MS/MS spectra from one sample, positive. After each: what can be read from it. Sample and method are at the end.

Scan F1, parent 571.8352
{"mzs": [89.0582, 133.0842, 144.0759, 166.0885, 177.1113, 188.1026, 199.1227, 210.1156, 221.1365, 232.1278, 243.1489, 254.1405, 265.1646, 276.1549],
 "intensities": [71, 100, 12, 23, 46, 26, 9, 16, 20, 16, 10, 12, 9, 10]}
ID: Low-mass fragments fit 144.0759 C5H10N3O2+. No formula scored well. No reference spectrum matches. Eluted at 212 s.

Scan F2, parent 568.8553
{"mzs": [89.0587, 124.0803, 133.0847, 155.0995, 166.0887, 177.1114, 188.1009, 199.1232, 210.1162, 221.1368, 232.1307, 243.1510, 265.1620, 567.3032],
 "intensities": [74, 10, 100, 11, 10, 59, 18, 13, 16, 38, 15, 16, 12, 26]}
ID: Low-mass fragments fit 89.0587 C4H9O2+. Often a marker: 89.0587 (polyethylene glycol unit); isomers are possible. No formula scored well. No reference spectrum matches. Eluted at 212 s.

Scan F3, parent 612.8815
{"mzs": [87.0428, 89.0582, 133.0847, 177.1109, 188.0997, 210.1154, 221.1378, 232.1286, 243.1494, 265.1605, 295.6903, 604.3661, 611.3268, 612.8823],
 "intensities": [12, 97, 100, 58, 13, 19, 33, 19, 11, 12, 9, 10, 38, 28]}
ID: No formula scored well. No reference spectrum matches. Eluted at 215 s.

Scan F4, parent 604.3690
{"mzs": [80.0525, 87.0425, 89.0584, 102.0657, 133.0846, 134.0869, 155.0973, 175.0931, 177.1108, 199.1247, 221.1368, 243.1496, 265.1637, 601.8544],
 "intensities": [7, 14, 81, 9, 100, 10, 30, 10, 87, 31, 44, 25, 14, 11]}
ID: Best ion formula, uncertain: C30H54NO11+. A better scan would help confirm this. Estimated probability 0.89. Eluted at 216 s.
Peak assignments: 265.1637: C12H25O6+; 221.1368: C10H21O5+; 133.0846: C6H13O3+

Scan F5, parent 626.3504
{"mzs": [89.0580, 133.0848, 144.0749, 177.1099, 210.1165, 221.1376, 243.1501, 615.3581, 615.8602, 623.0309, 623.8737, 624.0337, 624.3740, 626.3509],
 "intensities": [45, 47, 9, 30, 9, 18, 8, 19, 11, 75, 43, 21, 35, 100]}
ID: Best ion formula, uncertain: C30H53NNaO11+. Another ion of the same compound would help confirm this. Some main peaks are unassigned, so the spectrum may be mixed. Eluted at 216 s.

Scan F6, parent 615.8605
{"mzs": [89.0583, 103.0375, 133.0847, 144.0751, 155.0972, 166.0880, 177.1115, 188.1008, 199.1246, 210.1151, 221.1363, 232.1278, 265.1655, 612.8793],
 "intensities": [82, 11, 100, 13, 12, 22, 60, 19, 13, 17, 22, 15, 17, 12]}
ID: No formula scored well. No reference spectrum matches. Eluted at 217 s.

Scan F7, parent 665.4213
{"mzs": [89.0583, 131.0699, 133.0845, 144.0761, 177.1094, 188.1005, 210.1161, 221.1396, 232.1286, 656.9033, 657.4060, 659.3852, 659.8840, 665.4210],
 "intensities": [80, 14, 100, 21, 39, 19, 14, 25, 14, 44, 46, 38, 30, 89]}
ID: Best ion formula, uncertain: C32H66KO11+. A better scan would help confirm this. Eluted at 219 s.

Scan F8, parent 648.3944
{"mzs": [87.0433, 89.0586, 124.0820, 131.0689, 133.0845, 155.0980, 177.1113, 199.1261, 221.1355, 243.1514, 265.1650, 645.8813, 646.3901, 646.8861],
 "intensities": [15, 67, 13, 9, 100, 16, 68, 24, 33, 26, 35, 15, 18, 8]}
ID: Best ion formula, uncertain: C32H58NO12+. A better scan would help confirm this. Eluted at 219 s.

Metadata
Organism: Homo sapiens
Instrument: maXis
Study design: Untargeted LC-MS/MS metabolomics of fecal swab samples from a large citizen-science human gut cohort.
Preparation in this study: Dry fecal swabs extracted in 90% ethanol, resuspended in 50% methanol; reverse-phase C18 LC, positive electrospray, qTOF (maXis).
Clinical group: healthy
Material: feces
Extract: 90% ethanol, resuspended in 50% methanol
Title: AmericanGut3K dataset
